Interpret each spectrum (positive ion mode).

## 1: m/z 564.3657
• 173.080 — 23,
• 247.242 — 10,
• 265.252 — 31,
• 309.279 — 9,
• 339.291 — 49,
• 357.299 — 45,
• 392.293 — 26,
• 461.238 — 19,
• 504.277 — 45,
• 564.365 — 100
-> Tentative composition C28H55NO8P+. RT = 177 s.
Fragment ions: 247.242 C18H31+; 265.252 C18H33O+; 309.279 C20H37O2+; 339.291 C21H39O3+; 357.299 C21H41O4+; 392.293 C20H43NO4P+; 564.365 C28H55NO8P+ precursor

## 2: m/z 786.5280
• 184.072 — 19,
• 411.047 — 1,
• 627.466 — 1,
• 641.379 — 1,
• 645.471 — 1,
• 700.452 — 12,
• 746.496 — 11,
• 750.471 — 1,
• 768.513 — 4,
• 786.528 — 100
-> Likely formula C42H76NO10P ([M+H]+, ion C42H77NO10P+). RT = 187 s.
Fragment ions: 627.466 C39H63O6+; 641.379 C34H58O9P+; 700.452 C37H67NO9P+ (loss of C5H10O); 746.496 C39H73NO10P+ (loss of C3H4); 768.513 C42H75NO9P+ (loss of H2O); 786.528 C42H77NO10P+ precursor

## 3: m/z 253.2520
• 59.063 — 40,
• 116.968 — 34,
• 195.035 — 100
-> Tentative composition C17H33O+. Possibly formed in the source. Much of the strong signal is not assigned to this ion. RT = 191 s

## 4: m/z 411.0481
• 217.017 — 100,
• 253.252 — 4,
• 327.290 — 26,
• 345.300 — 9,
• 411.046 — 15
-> Candidate ion formulas, none certain: C16H15N2O9S+, score 0.08. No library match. RT = 192 s

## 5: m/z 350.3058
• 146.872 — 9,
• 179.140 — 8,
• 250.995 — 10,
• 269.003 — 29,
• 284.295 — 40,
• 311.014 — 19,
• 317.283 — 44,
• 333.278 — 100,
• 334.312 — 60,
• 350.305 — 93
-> Ion formula C22H40NO2+; adduct and structure open. RT = 197 s

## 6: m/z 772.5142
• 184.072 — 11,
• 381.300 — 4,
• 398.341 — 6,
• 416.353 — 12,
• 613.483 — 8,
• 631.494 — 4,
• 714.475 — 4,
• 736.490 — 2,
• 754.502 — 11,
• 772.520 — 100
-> Precursor loses H2O to 754.502, C2H8NO4P to 631.494. No confident formula. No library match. RT = 202 s

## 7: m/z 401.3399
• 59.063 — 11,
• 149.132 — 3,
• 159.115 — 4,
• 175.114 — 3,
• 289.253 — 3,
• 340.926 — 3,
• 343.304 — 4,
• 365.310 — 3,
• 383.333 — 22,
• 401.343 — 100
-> Low-mass fragments fit 149.132 C11H17+. No confident formula. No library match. RT = 204 s

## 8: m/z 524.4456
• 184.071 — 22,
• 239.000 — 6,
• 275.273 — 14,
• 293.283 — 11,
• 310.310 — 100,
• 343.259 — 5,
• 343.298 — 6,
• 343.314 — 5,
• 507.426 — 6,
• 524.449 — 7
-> Candidate ion formulas, none certain: C35H58NO2+, score 0.67. If C35H58NO2+: fragment formulas: 343.298 C24H39O+, 310.310 C20H40NO+, 293.283 C20H37O+, 275.273 C20H35+. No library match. RT = 212 s

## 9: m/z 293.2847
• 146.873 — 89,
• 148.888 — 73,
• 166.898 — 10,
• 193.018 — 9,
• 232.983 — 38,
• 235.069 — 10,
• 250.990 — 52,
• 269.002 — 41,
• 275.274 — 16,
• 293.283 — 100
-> Precursor loses H2O to 275.274. No confident formula. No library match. RT = 216 s

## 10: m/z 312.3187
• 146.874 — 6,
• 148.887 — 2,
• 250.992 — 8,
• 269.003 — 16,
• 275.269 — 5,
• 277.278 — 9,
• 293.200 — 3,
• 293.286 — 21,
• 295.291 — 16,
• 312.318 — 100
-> Precursor loses NH3 to 295.291. No confident formula. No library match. RT = 217 s

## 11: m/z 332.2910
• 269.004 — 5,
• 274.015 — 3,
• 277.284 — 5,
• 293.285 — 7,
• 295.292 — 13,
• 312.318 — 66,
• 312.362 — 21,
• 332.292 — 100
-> Tentative composition C20H39NNaO+. Another ion of the same compound would help confirm this. RT = 217 s

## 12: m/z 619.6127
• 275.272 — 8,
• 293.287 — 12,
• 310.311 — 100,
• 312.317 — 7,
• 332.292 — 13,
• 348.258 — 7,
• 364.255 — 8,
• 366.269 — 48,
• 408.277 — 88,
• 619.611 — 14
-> Ion formula C40H79N2O2+; adduct and structure open. This scan alone may not settle the call. RT = 218 s

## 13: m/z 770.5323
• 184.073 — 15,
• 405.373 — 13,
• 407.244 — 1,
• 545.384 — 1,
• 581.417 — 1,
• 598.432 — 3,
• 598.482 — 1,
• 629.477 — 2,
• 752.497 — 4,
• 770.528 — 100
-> Likely the lipid PC 34:4;O (C42H76NO9P, [M+H]+). RT = 235 s.
Fragment ions: 405.373 C27H49O2+; 407.244 C23H35O6+; 581.417 C30H62O8P+; 752.497 C42H73O9P+•; 770.528 C42H77NO9P+ precursor

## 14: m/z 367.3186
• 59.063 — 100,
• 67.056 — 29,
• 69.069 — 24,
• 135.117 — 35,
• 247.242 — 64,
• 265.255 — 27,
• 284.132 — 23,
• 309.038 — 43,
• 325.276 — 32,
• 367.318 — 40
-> Tentative composition C23H43O3+. This scan alone may not settle the call. Much of the strong signal is not assigned to this ion. RT = 239 s

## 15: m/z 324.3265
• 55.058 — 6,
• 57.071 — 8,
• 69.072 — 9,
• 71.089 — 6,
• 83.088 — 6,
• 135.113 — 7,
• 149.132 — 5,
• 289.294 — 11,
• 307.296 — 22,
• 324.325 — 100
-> Tentative composition C21H42NO+. RT = 244 s

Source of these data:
Species: Rattus norvegicus
Preparation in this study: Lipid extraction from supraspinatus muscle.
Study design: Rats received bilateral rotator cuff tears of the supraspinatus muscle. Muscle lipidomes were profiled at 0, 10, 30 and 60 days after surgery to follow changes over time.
Sample metadata: health: rotator cuff tear; time: 30 days after surgery; setting: left shoulder; material: supraspinatus muscle
Title: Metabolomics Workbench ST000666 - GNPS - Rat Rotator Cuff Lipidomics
